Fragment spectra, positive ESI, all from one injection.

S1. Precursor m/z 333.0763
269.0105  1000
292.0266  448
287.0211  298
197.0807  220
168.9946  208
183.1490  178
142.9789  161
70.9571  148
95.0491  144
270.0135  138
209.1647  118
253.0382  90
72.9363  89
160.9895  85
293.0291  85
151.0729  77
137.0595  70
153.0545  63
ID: Reads as metal adduct ion. tR 156 s.

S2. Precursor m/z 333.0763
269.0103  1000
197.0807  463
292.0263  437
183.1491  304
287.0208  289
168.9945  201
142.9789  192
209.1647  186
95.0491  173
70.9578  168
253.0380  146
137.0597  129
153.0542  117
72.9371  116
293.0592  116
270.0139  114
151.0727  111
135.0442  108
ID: Reads as metal adduct ion. tR 155 s.

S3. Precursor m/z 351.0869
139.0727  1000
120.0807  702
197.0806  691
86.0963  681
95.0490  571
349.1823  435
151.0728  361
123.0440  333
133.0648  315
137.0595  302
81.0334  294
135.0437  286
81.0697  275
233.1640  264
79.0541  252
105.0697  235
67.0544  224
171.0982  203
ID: By mass alone: 123.0440 C7H7O2+, 120.0807 C8H10N+, 105.0697 C8H9+, 86.0963 C5H12N+, 81.0697 C6H9+, 79.0541 C6H7+, 67.0544 C5H7+. Commonly read as 120.0807 (phenylalanine immonium), 86.0963 (leucine or isoleucine immonium), though other structures fit. tR 155 s.

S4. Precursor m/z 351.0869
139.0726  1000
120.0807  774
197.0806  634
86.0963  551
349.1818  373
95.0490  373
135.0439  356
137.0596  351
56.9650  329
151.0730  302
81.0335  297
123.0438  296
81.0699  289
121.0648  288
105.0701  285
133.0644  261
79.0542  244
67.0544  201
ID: By mass alone: 120.0807 C8H10N+, 105.0701 C8H9+, 86.0963 C5H12N+, 81.0699 C6H9+, 79.0542 C6H7+, 67.0544 C5H7+. Commonly read as 120.0807 (phenylalanine immonium), 86.0963 (leucine or isoleucine immonium), though other structures fit. tR 156 s.

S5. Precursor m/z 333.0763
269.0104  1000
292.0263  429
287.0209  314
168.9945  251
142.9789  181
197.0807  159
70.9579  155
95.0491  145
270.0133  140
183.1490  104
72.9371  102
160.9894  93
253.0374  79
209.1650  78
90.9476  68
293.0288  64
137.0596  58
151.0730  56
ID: Reads as iron adduct ion (FeC10H26O6Cl+). tR 156 s.

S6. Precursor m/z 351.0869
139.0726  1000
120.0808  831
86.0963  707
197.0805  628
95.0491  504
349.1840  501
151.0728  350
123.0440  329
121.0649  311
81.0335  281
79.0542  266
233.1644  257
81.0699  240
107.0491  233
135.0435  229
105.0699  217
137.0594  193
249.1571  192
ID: By mass alone: 121.0649 C8H9O+, 120.0808 C8H10N+, 105.0699 C8H9+, 86.0963 C5H12N+, 81.0699 C6H9+, 79.0542 C6H7+. Commonly read as 120.0808 (phenylalanine immonium), 86.0963 (leucine or isoleucine immonium), though other structures fit. tR 155 s.

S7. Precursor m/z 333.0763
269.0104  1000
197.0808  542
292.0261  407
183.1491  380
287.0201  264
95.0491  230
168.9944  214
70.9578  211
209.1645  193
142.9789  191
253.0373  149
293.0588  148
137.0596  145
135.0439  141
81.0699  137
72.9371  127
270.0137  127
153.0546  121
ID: Reads as metal adduct ion. tR 155 s.

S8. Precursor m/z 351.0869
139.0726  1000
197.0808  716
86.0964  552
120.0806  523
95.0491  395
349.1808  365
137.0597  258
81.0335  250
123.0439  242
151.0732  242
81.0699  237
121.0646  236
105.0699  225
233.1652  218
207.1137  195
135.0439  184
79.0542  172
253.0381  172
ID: By mass alone: 120.0806 C8H10N+, 105.0699 C8H9+, 86.0964 C5H12N+, 81.0699 C6H9+, 79.0542 C6H7+. Commonly read as 120.0806 (phenylalanine immonium), 86.0964 (leucine or isoleucine immonium), though other structures fit. tR 156 s.

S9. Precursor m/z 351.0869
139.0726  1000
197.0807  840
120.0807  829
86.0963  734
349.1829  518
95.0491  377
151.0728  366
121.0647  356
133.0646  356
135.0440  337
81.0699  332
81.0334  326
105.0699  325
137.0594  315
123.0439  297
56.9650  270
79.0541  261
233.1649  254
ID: By mass alone: 120.0807 C8H10N+, 105.0699 C8H9+, 86.0963 C5H12N+, 81.0699 C6H9+, 79.0541 C6H7+. Commonly read as 120.0807 (phenylalanine immonium), 86.0963 (leucine or isoleucine immonium), though other structures fit. tR 155 s.

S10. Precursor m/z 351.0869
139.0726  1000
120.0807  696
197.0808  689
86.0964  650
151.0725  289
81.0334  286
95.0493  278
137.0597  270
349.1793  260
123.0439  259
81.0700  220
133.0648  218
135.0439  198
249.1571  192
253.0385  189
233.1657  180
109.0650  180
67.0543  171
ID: By mass alone: 120.0807 C8H10N+, 109.0650 C7H9O+, 95.0493 C6H7O+, 86.0964 C5H12N+, 81.0700 C6H9+, 67.0543 C5H7+. Commonly read as 120.0807 (phenylalanine immonium), 86.0964 (leucine or isoleucine immonium), though other structures fit. tR 156 s.

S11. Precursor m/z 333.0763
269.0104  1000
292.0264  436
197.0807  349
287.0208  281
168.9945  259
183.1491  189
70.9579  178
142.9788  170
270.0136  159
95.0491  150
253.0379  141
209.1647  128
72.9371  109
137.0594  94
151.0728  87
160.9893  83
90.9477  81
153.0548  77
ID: Reads as metal adduct ion. tR 155 s.

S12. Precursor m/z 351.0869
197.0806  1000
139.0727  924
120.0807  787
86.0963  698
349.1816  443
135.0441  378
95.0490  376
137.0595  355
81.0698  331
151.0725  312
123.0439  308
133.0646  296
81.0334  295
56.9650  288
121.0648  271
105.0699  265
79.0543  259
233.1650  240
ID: By mass alone: 121.0648 C8H9O+, 120.0807 C8H10N+, 105.0699 C8H9+, 86.0963 C5H12N+, 81.0698 C6H9+, 79.0543 C6H7+. Commonly read as 120.0807 (phenylalanine immonium), 86.0963 (leucine or isoleucine immonium), though other structures fit. tR 155 s.

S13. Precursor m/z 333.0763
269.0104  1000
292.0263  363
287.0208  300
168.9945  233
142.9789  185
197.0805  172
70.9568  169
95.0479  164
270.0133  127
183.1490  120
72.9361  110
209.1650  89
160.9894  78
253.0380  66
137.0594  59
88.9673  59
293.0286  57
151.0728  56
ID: Reads as iron adduct ion (FeC10H26O6Cl+). tR 156 s.

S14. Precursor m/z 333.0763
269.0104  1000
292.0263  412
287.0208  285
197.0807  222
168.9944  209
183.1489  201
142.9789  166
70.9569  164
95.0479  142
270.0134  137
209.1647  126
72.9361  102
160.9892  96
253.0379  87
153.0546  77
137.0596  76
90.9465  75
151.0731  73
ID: Reads as metal adduct ion. tR 156 s.

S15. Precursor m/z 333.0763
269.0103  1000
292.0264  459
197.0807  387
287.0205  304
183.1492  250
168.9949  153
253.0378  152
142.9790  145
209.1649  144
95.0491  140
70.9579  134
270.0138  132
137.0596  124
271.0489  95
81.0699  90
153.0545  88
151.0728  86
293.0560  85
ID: Reads as metal adduct ion. tR 155 s.

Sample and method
Acquired on: Q Exactive
Study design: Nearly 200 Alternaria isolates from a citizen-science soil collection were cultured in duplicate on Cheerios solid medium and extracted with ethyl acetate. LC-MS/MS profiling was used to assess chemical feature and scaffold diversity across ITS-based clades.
Run type: pooled QC
Method: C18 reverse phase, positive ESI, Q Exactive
Title: Chemical and Genetic Fungal Diversity
